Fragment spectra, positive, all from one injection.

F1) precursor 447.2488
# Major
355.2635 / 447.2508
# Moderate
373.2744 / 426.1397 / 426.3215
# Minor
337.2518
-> [M+K]+ of C24H40O5; a weak lead is cholic acid, CC(CCC(=O)O)C1CCC2C3C(O)CC4CC(O)CCC4(C)C3CC(O)C12C or something close to it. Another ion of the same compound would help confirm this. tR 0.5 min.
Annotated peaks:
447.2508 precursor
373.2744 C24H37O3+ (loss of H3KO2)

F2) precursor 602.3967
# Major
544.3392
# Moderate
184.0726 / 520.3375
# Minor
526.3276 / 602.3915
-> Tentative formulas, best first: C37H52N3O4+, score 0.08. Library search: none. tR 1.2 min.

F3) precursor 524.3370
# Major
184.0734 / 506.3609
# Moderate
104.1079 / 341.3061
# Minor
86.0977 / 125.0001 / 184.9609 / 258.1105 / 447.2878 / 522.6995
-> Likely formula C25H50NO8P ([M+H]+, ion C25H51NO8P+). tR 2.4 min.
Annotated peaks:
447.2878 C23H44O6P+ (loss of C2H7NO2)
341.3061 C21H41O3+ (loss of C4H10NO5P)
258.1105 C8H21NO6P+
184.0734 C5H15NO4P+
125.0001 C2H6O4P+
104.1079 C5H14NO+
86.0977 C5H12N+

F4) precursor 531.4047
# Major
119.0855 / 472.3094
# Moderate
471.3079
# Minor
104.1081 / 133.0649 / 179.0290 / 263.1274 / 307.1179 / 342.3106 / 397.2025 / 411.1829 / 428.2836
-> By mass alone: 119.0855 C9H11+, 104.1081 C5H14NO+. No confident formula. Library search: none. tR 2.4 min.

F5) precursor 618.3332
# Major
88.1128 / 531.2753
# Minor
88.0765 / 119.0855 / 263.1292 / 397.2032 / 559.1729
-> By mass alone: 119.0855 C9H11+, 88.1128 C5H14N+, 88.0765 C4H10NO+. No confident formula. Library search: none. tR 2.8 min.

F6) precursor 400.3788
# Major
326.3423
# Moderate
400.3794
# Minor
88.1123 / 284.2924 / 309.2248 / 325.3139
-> Best ion formula, uncertain: C24H50NO3+. tR 4.4 min.
Annotated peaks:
400.3794 precursor
326.3423 C21H44NO+ (loss of C3H6O2)
88.1123 C5H14N+

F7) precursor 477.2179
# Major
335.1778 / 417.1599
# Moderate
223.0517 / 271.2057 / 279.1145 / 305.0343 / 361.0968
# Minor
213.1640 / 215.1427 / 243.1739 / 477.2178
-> Tentative formulas, best first: C29H34O4P+, score 0.64. Top candidate: [M+H]+ of C29H33O4P. Assuming C29H34O4P+: assigned ions: 417.1599 C26H26O3P+, 361.0968 C22H18O3P+, 305.0343 C18H10O3P+, 279.1145 C15H20O3P+, 271.2057 C19H27O+, 243.1739 C17H23O+, 223.0517 C11H12O3P+, 215.1427 C15H19O+, 213.1640 C16H21+. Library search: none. tR 4.7 min.

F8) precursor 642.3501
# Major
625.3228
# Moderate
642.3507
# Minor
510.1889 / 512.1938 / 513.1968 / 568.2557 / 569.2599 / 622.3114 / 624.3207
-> Precursor loses NH3 to 625.3228. Tentative formulas, best first: C39H46F2N3O3+, score 0.09. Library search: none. tR 4.8 min.

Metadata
Source: Mus musculus
Time: 10 months
Material: plasma
Treatment: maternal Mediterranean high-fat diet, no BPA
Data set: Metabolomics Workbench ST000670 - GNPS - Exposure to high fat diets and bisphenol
